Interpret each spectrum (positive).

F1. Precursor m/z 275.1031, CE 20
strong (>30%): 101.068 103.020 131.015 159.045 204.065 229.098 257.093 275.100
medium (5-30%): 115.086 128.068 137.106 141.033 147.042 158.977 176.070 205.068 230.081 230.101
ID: Neutral losses: H2O to 257.093, CH3NO to 230.081, CH2O2 to 229.098. Small ions: 137.106 C8H13N2+, 115.086 C5H11N2O+. No confident formula. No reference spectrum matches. RT 11.3 min.

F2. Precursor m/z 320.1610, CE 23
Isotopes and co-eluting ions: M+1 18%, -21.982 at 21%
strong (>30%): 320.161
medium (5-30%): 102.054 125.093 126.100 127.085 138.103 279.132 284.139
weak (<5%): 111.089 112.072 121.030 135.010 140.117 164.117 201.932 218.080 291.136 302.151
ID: Neutral losses: 2 H2O to 284.139. Formula candidates: C13H26N3O4S+ 0.74. If right, neutral C13H25N3O4S, [M+H]+. Assuming C13H26N3O4S+: peaks explained: 284.139 C13H22N3O2S+, 164.117 C9H14N3+, 140.117 C7H14N3+, 135.010 C4H7O3S+, 127.085 C6H11N2O+, 126.100 C6H12N3+, 121.030 C4H9O2S+, 102.054 C4H8NO2+. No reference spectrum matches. RT 11.2 min.

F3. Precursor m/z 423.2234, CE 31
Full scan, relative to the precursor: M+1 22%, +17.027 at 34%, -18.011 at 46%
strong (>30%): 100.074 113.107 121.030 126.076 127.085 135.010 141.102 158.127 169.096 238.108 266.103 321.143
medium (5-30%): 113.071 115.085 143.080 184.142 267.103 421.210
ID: Small ions: 158.127 C7H16N3O+, 143.080 C6H11N2O2+, 115.085 C5H11N2O+, 113.107 C6H13N2+, 100.074 C5H10NO+. No confident formula. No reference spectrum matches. RT 11.2 min.

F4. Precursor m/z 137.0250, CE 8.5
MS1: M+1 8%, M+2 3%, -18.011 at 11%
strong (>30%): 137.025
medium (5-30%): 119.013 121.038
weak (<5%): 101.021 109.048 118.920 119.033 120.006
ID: Neutral losses: H2O to 119.013. No confident formula. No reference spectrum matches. RT 11.2 min.

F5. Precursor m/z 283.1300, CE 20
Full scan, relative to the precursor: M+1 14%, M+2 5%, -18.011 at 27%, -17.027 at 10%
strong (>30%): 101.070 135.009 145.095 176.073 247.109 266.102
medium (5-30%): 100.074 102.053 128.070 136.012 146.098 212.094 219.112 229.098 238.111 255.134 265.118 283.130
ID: Ion C10H23N2O5S+, likely [M+H]+ of C10H22N2O5S; structure open. Estimated probability 0.75. RT 11.3 min.
Annotated peaks: 100.074 = C5H10NO+ loss of C5H13NO4S; 101.070 = C4H9N2O+ loss of C6H14O4S; 102.053 = C4H8NO2+ loss of C6H15NO3S; 128.070 = C6H10NO2+ loss of C4H13NO3S; 135.009 = C4H7O3S+ loss of C6H16N2O2; 145.095 = C6H13N2O2+ loss of C4H10O3S; 229.098 = C10H17N2O2S+ loss of 3 H2O; 247.109 = C10H19N2O3S+ loss of 2 H2O; 255.134 = C9H23N2O4S+ loss of CO; 265.118 = C10H21N2O4S+ loss of H2O; 266.102 = C10H20NO5S+ loss of NH3; 283.130 = C10H23N2O5S+ precursor

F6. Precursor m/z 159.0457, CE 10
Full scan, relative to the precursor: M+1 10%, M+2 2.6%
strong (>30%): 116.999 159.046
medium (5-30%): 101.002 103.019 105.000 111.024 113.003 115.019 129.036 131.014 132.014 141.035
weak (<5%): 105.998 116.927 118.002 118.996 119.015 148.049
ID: Neutral losses: H2O to 141.035, C2H4 to 131.014, C3H6 to 116.999, C2H6O to 113.003. No confident formula. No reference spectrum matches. RT 11.3 min.

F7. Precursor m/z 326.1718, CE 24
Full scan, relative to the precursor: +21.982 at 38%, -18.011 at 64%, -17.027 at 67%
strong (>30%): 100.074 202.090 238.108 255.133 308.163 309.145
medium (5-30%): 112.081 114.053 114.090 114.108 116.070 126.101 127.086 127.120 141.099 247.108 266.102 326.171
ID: Neutral losses: NH3 to 309.145. Small ions: 126.101 C6H12N3+, 114.090 C6H12NO+, 114.053 C5H8NO2+, 100.074 C5H10NO+. No confident formula. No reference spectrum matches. RT 11.3 min.

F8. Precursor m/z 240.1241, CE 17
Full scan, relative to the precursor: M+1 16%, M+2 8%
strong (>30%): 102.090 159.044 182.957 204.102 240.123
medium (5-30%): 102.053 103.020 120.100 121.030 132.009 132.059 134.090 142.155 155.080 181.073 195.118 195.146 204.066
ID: Neutral losses: 2 H2O to 204.102. Small ions: 120.100 C5H14NO2+, 102.090 C5H12NO+. No confident formula. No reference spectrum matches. RT 11.3 min.

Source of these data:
Source: Homo sapiens
Mass spectrometer: Agilent 6550 QTOF
This injection: clinical group: unexplained infertility; material: follicular fluid; method: HILIC positive mode; sample source: Follicular fluid; fertility status: UI
Data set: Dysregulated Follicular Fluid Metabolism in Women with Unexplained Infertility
